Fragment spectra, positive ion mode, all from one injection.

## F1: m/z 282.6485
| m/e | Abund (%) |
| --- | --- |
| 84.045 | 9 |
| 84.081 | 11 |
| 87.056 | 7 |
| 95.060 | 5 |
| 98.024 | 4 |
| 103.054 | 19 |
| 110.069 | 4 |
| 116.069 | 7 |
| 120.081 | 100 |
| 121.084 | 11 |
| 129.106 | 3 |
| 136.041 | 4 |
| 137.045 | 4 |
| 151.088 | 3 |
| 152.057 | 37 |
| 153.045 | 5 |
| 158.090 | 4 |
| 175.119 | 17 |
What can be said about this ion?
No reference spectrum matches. No confident formula. tR 0.5 min.

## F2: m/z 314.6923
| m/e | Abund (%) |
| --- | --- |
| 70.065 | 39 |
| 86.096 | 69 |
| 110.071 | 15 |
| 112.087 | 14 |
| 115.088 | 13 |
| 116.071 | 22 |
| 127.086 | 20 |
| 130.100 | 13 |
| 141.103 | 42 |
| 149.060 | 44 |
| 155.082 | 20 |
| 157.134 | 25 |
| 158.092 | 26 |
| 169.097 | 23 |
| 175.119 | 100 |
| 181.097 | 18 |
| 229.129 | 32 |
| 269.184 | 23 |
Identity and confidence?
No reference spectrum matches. No confident formula. Fragments with one fitting formula: 112.087 C5H10N3+, 110.071 C5H8N3+, 86.096 C5H12N+, 70.065 C4H8N+. tR 2.4 min.

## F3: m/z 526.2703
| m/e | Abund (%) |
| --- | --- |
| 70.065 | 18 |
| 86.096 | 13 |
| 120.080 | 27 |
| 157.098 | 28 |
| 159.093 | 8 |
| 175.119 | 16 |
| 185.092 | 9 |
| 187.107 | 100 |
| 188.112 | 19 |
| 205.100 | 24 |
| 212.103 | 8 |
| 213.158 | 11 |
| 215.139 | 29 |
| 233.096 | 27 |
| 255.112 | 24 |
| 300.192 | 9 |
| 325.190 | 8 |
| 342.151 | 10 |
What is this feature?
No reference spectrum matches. No confident formula. Fragments with one fitting formula: 120.080 C8H10N+, 86.096 C5H12N+, 70.065 C4H8N+. tR 3.6 min.

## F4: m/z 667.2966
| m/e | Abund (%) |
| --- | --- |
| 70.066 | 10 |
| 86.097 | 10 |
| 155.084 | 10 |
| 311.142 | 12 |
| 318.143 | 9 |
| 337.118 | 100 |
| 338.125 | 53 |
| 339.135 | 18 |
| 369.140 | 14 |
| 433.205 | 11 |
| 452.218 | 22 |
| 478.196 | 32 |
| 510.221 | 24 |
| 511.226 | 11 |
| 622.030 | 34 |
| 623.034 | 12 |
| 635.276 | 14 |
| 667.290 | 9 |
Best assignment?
Likely formula C34H42N4O10 ([M+H]+, ion C34H43N4O10+). This scan alone may not settle the call. Estimated probability 0.88. tR 3.8 min.
Fragment ions: m/z 70.066 C4H8N+; m/z 86.097 C5H12N+; m/z 337.118 C19H17N2O4+; m/z 338.125 C19H18N2O4+•; m/z 339.135 C19H19N2O4+; m/z 369.140 C15H21N4O7+; m/z 433.205 C18H31N3O9+•; m/z 452.218 C25H30N3O5+; m/z 478.196 C26H28N3O6+; m/z 510.221 C24H34N2O10+•
Candidates for C34H42N4O10 [M+H]+, with the chance of each: COC(=O)C1C(=O)c2c([nH]c(CC3NC(=O)C(C)=C3CCO)c2C)C1c1[nH]c(CC2NC(=O)C(C(O)CO)=C2C)c(C)c1CCC(=O)O (in silico): 0.13; other: 0.87

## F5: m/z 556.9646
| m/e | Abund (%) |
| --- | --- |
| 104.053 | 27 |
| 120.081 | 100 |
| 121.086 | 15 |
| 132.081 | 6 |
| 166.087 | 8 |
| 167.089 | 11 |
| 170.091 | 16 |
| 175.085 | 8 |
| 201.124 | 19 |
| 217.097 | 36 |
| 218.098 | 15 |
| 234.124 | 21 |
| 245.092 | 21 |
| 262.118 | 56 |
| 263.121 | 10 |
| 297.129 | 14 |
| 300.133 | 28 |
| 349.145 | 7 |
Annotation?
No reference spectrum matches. No confident formula. Fragments with one fitting formula: 166.087 C9H12NO2+, 132.081 C9H10N+, 120.081 C8H10N+. tR 3.9 min.

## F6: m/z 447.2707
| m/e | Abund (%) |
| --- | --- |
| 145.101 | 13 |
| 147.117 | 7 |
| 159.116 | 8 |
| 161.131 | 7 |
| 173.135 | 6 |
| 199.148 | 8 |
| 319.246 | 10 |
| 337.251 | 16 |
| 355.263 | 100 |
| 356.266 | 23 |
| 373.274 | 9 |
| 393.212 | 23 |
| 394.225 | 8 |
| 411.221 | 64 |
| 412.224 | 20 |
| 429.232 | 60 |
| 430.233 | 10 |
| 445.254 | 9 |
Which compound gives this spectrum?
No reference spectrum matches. No confident formula. Fragments with one fitting formula: 159.116 C12H15+, 147.117 C11H15+, 145.101 C11H13+. tR 4.7 min.

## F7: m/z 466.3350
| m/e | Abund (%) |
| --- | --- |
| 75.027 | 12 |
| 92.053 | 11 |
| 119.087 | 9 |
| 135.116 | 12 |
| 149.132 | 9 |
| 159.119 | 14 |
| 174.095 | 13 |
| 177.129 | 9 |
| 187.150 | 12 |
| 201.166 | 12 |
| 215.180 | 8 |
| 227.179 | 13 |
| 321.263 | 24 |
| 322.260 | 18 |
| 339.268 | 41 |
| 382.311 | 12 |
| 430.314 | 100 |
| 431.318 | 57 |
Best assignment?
Tentatively CSCCNC(=O)CCC(C)C1CCC2C3CCC4CC(O)CCC4(C)C3CC(O)C12C (C27H47NO3S, [M+H]+). Class: Steroids and steroid derivatives. Estimated probability 0.54. tR 6.3 min.
Fragment ions: m/z 75.027 C3H7S+; m/z 92.053 C3H10NS+; m/z 149.132 C11H17+; m/z 174.095 C8H16NOS+; m/z 201.166 C12H25S+; m/z 215.180 C16H23+; m/z 227.179 C17H23+; m/z 339.268 C24H35O+; m/z 382.311 C26H40NO+; m/z 430.314 C27H44NOS+
Candidates for C27H47NO3S [M+H]+, with the chance of each: CSCCNC(=O)CCC(C)C1CCC2C3CCC4CC(O)CCC4(C)C3CC(O)C12C: 0.54; CSCCNC(=O)CCC(C)C1CCC2C3C(O)CC4CC(O)CCC4(C)C3CCC12C: 0.06; other: 0.40

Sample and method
Species: Acinonyx jubatus
Acquired on: maXis
Treatment: beef-only diet
Extract: 50% methanol
Material: feces
Method: C18 UHPLC, maXis Q-TOF, positive mode
Study: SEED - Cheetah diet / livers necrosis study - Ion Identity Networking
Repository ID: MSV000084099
